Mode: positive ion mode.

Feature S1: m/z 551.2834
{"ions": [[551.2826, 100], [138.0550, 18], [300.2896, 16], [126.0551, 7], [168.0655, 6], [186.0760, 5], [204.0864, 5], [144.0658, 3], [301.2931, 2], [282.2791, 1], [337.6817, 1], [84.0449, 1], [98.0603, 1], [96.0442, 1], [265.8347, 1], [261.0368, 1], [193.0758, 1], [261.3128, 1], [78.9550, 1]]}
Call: Small ions: 144.0658 C6H10NO3+. No formula scored well. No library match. Elutes at 6.7 min.

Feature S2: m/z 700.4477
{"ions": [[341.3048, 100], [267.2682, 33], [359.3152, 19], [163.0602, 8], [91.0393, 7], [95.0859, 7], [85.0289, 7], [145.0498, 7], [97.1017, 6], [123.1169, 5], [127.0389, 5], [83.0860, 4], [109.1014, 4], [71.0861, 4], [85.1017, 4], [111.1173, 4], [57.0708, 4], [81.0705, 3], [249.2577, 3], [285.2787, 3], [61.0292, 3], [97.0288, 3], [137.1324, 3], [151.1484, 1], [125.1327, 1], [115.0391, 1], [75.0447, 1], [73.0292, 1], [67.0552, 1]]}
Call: Tentative composition C33H66NO14+. Elutes at 7.0 min.
Peak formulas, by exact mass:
m/z 71.0861 C5H11+
m/z 83.0860 C6H11+
m/z 85.0289 C4H5O2+
m/z 91.0393 C3H7O3+
m/z 95.0859 C7H11+
m/z 97.1017 C7H13+
m/z 109.1014 C8H13+
m/z 123.1169 C9H15+
m/z 127.0389 C6H7O3+
m/z 145.0498 C6H9O4+
m/z 163.0602 C6H11O5+
m/z 267.2682 C18H35O+
m/z 341.3048 C21H41O3+
m/z 359.3152 C21H43O4+

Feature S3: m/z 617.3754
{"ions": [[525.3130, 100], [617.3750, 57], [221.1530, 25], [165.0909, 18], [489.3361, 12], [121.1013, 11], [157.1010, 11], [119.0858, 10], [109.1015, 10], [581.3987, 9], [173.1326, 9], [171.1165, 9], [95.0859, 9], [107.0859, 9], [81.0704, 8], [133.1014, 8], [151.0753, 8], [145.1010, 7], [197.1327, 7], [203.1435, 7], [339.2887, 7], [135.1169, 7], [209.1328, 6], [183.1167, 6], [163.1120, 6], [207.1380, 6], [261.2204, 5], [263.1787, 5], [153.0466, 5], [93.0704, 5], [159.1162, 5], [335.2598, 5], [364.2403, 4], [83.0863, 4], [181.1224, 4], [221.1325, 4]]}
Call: Small ions: 173.1326 C13H17+, 171.1165 C13H15+, 157.1010 C12H13+, 145.1010 C11H13+, 135.1169 C10H15+, 133.1014 C10H13+, 121.1013 C9H13+, 119.0858 C9H11+, 109.1015 C8H13+, 107.0859 C8H11+, 95.0859 C7H11+, 81.0704 C6H9+. No formula scored well. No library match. Elutes at 7.6 min.

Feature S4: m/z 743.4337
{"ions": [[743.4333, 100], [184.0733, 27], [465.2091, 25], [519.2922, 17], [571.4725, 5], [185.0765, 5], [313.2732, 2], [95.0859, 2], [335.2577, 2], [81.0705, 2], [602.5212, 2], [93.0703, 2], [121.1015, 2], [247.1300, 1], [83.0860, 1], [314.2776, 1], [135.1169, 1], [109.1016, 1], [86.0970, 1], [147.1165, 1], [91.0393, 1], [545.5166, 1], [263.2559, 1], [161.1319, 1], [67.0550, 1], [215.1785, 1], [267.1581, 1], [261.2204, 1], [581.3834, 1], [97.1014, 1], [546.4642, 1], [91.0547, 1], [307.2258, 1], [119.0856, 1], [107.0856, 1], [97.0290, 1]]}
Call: Small ions: 121.1015 C9H13+, 95.0859 C7H11+, 93.0703 C7H9+, 81.0705 C6H9+. No formula scored well. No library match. Elutes at 8.2 min.

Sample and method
Sample origin: Begonia
Instrument: Orbitrap Fusion
Study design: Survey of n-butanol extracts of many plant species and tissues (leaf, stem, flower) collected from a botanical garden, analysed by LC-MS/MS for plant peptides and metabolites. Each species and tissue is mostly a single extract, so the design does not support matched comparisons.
Setting: botanical garden, adult live plants
Material: leaf
Project: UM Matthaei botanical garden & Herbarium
